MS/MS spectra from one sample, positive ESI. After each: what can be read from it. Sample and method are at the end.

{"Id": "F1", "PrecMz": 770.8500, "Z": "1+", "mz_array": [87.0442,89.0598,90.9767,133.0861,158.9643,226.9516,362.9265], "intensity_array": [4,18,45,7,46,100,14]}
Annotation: Small ions: 133.0861 C6H13O3+, 89.0598 C4H9O2+. Observed at 7.8 min.

{"Id": "F2", "PrecMz": 338.3415, "Z": "1+", "mz_array": [57.0704,69.0701,74.0723,74.0967,79.1143,83.0857,95.0853,170.1547,302.1280,338.3416], "intensity_array": [35,4,4,61,5,6,6,5,5,100], "label": ["C4H9+","C5H9+","","C4H12N+","","C6H11+","C7H11+","C10H20NO+","","C22H44NO+ precursor"]}
Annotation: Ion C22H44NO+, likely [M+H]+ of C22H43NO; structure open. Observed at 8.5 min.

{"Id": "F3", "PrecMz": 560.3109, "Z": "1+", "mz_array": [73.0287,86.0966,87.0442,89.0597,102.0677,104.1070,133.0860,177.1123,501.2374,560.3096], "intensity_array": [10,16,6,25,4,100,13,3,11,3], "label": ["C3H5O2+","C5H12N+","C4H7O2+","","","C5H14NO+","","","C23H43KO7P+ loss of C3H9N","C26H52KNO7P+ precursor"]}
Annotation: Probably LPC 18:1, C26H52NO7P, as [M+K]+. Observed at 6.4 min.

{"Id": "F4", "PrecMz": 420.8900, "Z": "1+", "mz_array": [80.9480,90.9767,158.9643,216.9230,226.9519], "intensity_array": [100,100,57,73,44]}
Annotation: Reads as inorganic or metal-containing ion. Observed at 11.8 min.

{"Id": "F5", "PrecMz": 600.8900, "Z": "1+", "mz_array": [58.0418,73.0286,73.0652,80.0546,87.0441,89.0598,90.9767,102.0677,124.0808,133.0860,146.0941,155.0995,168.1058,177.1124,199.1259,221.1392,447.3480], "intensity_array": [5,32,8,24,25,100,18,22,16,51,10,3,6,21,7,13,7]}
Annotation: Small ions: 133.0860 C6H13O3+, 89.0598 C4H9O2+, 87.0441 C4H7O2+, 73.0652 C4H9O+, 73.0286 C3H5O2+. Observed at 12.0 min.

{"Id": "F6", "PrecMz": 512.3000, "Z": "1+", "mz_array": [57.0702,69.0701,71.0857,81.0699,83.0855,85.1013,88.0393,89.0595,95.0855,98.9842,104.1068,106.0498,109.1014,155.0105,184.0730,258.1112,327.2888,328.2915,339.2903,340.2884,407.2556,467.9449], "intensity_array": [6,7,6,6,5,5,62,5,17,8,17,24,6,40,21,6,100,5,22,8,7,4], "label": ["C4H9+","C5H9+","C5H11+","C6H9+","C6H11+","C6H13+","C3H6NO2+","C4H9O2+","C7H11+","H4O4P+","C5H14NO+","C3H8NO3+","C8H13+","C3H8O5P+","C5H15NO4P+","C8H21NO6P+","C20H39O3+","","C21H39O3+","","C20H40O6P+",""]}
Annotation: Tentatively the lipid LPS 17:0 (C23H46NO9P, [M+H]+). Observed at 6.4 min.

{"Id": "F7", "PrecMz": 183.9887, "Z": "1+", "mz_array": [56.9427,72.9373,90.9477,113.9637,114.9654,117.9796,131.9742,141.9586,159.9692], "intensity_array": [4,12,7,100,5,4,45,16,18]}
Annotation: Reads as inorganic or metal-containing ion. Observed at 12.0 min.

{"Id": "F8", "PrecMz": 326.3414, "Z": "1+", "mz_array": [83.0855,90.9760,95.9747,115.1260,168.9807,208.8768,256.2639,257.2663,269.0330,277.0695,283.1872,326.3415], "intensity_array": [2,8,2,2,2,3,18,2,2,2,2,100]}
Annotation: Tentatively amylamine-C16:0, CCCCCCCCCCCCCCCC(=O)NCCCCC or a related isomer (C21H43NO, [M+H]+). Observed at 8.7 min.

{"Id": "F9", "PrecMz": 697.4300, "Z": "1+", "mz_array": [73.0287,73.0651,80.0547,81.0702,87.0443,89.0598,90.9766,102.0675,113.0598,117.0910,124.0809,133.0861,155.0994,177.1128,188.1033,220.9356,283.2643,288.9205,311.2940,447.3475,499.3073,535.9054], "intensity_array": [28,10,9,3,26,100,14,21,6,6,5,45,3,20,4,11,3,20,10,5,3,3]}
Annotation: Small ions: 133.0861 C6H13O3+, 117.0910 C6H13O2+, 113.0598 C6H9O2+, 89.0598 C4H9O2+, 87.0443 C4H7O2+, 73.0651 C4H9O+, 73.0287 C3H5O2+. Observed at 7.4 min.

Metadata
Source: Homo sapiens
Mass spectrometer: Q Exactive
Preparation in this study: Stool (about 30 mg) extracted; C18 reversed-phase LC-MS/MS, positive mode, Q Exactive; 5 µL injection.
Clinical group: inflammatory bowel disease
Method: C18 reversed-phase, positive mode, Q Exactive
Material: feces
Title: SEED - Hyperbaric
